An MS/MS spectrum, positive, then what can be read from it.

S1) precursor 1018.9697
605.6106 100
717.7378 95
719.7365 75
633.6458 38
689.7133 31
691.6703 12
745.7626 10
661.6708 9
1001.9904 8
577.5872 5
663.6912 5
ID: Tentative composition C65H128NO6+. A better scan would help confirm this. (p = 0.70). tR 74.9 min.

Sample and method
Species: Homo sapiens
Acquired on: LTQ Orbitrap Velos
Sample metadata: treatment: mock infection; material: Calu-3 2B4 cells; method: lipidomics, positive mode; time: 0 hours
Title: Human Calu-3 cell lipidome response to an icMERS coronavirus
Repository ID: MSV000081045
